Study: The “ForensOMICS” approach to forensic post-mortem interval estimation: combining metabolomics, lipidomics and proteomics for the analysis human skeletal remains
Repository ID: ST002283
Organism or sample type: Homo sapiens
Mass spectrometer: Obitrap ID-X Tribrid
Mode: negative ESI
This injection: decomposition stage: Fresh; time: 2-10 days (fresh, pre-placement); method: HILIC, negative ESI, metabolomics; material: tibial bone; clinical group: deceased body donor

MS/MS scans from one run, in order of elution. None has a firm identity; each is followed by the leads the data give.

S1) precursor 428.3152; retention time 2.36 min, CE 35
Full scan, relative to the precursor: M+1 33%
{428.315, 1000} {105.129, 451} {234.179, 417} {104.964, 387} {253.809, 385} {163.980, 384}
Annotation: Composition C27H42NO3-; not identified further. This scan alone may not settle the call. Some main peaks are unassigned, so the spectrum may be mixed.

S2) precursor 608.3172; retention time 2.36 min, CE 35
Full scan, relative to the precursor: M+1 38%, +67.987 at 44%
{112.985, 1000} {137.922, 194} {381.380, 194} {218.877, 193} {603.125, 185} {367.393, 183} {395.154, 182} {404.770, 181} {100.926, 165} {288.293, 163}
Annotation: Tentative composition C26H52NNaO11P-. This ion alone may not settle the call.

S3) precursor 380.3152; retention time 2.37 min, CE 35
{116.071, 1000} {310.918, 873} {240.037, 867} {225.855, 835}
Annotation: Tentative composition C23H42NO3-. Some main peaks are unassigned, so the spectrum may be mixed. The spectrum may be mixed.

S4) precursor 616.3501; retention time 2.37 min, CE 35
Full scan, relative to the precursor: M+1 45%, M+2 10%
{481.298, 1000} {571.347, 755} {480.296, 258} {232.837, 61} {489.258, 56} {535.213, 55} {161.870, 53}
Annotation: Candidate ion formulas, none certain: C34H50NO9- (score 0.13, explains 79%). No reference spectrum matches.

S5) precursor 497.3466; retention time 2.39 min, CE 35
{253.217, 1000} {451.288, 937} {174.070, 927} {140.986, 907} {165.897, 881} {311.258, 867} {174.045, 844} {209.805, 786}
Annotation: Composition C28H49O7-; not identified further. This scan alone may not settle the call.

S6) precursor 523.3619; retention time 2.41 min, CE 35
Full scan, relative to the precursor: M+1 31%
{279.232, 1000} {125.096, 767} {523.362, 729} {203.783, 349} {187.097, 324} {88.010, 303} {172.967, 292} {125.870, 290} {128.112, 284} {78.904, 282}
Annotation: Tentative composition C30H51O7-.

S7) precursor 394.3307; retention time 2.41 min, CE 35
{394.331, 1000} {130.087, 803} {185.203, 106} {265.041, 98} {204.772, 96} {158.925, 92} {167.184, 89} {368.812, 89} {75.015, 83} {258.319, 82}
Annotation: Composition C24H44NO3-; not identified further. This scan alone may not settle the call. The spectrum may be mixed.

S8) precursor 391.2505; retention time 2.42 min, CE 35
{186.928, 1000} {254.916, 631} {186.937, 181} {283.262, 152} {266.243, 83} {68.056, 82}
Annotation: Tentative composition C20H39O5S-. This scan alone may not settle the call. Some main peaks are unassigned, so the spectrum may be mixed. The spectrum may be mixed.

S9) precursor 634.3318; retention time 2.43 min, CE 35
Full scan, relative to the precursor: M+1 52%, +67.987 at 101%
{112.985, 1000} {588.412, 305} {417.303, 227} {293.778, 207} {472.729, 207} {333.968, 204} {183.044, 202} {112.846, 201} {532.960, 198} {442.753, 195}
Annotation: Tentative composition C28H54NNaO11P-. This ion alone may not settle the call.

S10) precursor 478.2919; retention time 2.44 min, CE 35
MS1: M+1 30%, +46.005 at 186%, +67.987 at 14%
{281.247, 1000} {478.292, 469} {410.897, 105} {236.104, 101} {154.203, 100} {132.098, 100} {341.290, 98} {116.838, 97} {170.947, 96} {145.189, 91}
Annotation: Tentative composition C23H45NO7P-.

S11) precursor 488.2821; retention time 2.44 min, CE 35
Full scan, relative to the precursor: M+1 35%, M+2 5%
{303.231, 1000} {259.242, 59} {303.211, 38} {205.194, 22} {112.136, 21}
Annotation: Candidate ion formulas, none certain: C31H38NO4- (score 0.25, explains 74%). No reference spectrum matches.

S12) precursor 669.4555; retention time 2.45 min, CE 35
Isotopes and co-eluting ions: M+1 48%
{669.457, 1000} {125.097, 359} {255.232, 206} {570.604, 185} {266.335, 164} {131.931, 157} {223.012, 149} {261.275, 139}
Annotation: Composition C37H65O10-; not identified further. This scan alone may not settle the call.

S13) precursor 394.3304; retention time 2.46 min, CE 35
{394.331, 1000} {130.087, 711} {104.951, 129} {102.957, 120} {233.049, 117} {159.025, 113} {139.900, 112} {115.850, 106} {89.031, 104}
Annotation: Composition C24H44NO3-; not identified further. This scan alone may not settle the call. The spectrum may be mixed.

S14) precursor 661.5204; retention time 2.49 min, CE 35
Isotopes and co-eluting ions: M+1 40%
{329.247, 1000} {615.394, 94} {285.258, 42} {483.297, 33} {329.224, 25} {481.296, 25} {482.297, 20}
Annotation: Tentative composition C44H69O4-.
Structure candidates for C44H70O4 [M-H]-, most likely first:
  CCC=CCC=CCC=CCC=CCC=CCCCCCC(=O)OC(C=CCC=CCC=CCCCCC)CCCCCCCC(=O)O 0.45
  other 0.55

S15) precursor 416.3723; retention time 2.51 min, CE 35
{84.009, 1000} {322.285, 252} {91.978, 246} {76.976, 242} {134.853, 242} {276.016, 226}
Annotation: Candidate ion formulas, none certain: C24H50NO4- (score 0.37, explains 43%). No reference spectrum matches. The spectrum may be mixed.

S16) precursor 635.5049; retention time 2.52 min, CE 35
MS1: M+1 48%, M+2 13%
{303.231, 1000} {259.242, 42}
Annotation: Tentatively CCC=CCC=CCC=CCC=CCCCCCCC(=O)OC(C=CCC=CCC=CCCCCC)CCCCCCCC(=O)O or a related isomer (C42H68O4, [M-H]-).
Structure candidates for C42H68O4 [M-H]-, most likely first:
  CCC=CCC=CCC=CCC=CCCCCCCC(=O)OC(C=CCC=CCC=CCCCCC)CCCCCCCC(=O)O 0.61
  other 0.39

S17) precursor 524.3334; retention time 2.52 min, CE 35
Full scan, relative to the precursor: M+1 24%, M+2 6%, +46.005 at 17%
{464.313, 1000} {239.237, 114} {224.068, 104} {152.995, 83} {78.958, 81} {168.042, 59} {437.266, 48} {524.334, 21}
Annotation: Mass differences fit C2H4O2 to 464.313. Ion C25H51NO8P-, likely [M+HCOO]- of C24H50NO6P; structure open.

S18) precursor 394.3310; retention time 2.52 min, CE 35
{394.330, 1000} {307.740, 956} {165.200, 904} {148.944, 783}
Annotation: Composition C24H44NO3-; not identified further. This scan alone may not settle the call. Some main peaks are unassigned, so the spectrum may be mixed. The spectrum may be mixed.

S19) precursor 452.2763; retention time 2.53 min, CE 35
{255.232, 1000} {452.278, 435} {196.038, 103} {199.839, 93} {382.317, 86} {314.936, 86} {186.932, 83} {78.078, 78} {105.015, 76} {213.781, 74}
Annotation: Tentative composition C21H43NO7P-. The spectrum may be mixed.

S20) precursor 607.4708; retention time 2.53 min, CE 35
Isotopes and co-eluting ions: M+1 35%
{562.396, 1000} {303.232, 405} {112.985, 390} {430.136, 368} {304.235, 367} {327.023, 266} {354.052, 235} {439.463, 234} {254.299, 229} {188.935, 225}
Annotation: Tentative composition C40H63O4-. This scan alone may not settle the call. Some main peaks are unassigned, so the spectrum may be mixed.

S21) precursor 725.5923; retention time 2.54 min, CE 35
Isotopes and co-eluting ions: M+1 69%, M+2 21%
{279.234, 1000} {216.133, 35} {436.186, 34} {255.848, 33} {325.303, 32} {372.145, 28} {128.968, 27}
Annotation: Tentative composition C43H81O8-.

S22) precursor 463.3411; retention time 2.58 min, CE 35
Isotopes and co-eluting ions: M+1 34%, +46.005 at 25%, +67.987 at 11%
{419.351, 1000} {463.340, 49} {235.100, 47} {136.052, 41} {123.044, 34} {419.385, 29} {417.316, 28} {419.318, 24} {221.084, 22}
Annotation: Mass differences fit CO2 to 419.351. Tentative composition C28H47O5-. This scan alone may not settle the call.
Structure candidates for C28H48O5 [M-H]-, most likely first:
  5-Thca, CC(C)CCCC(C)C1CCC2C3C(O)CC4(C(=O)O)CC(O)CCC4(C)C3CC(O)C12C 0.07
  CC(CCC(C)C1CCC2C3C(O)CC4CC(O)CCC4(C)C3CC(O)C12C)C(C)C(=O)O 0.04
  other 0.89

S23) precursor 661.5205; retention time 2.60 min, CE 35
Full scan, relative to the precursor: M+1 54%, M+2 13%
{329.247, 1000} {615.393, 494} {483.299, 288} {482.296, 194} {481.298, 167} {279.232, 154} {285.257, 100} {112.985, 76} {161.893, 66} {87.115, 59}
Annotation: Tentative composition C44H69O4-.
Structure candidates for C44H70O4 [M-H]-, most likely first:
  CCC=CCC=CCC=CCC=CCC=CCCCCCC(=O)OC(C=CCC=CCC=CCCCCC)CCCCCCCC(=O)O 0.45
  other 0.55

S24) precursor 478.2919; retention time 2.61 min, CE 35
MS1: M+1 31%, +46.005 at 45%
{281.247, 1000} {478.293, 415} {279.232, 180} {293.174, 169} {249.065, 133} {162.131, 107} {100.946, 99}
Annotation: A weak lead: LPE 18:1, C23H46NO7P, [M-H]-.

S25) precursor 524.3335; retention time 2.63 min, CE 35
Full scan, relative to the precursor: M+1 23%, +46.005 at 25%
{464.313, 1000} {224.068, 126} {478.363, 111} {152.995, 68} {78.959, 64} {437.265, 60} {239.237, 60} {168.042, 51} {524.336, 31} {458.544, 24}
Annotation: Mass differences fit C2H4O2 to 464.313. Ion C25H51NO8P-, likely [M+HCOO]- of C24H50NO6P; structure open.

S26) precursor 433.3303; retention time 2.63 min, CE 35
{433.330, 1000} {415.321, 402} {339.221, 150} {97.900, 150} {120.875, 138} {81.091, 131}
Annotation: Mass differences fit H2O to 415.321. Composition C27H45O4-; not identified further. This scan alone may not settle the call. The spectrum may be mixed.

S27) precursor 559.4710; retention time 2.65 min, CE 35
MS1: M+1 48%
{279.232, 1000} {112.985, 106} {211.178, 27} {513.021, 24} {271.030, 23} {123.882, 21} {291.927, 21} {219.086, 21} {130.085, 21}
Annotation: Tentative composition C36H63O4-.

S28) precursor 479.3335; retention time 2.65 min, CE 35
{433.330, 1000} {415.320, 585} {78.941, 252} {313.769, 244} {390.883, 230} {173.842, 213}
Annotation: Formula: undetermined. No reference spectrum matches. The spectrum may be mixed.

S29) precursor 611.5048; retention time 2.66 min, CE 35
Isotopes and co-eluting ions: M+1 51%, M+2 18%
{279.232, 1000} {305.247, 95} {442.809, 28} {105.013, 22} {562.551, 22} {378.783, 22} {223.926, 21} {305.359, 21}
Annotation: Tentative composition C40H67O4-.

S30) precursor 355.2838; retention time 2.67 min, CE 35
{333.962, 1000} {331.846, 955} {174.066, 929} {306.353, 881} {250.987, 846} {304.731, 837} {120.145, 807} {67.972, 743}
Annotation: Tentative composition C21H39O4-. This scan alone may not settle the call. Some main peaks are unassigned, so the spectrum may be mixed. The spectrum may be mixed.

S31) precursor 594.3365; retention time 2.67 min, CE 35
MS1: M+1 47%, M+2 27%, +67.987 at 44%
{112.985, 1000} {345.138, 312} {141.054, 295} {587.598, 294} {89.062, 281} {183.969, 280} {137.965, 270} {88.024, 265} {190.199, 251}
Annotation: Tentative composition C26H54NNaO10P-. This ion alone may not settle the call.

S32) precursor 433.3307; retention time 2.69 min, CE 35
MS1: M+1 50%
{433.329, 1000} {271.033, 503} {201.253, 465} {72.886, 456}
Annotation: Tentative composition C27H45O4-. This scan alone may not settle the call. Some main peaks are unassigned, so the spectrum may be mixed.

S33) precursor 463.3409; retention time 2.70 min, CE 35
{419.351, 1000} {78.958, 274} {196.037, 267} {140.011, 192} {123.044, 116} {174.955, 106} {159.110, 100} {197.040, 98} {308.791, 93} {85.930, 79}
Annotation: Mass differences fit CO2 to 419.351. Formula: undetermined. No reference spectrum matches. The spectrum may be mixed.

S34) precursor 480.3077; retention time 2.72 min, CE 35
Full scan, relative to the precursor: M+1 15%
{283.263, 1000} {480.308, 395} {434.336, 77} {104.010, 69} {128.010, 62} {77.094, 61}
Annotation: A weak lead: LPE 18:0, C23H48NO7P, [M-H]-.
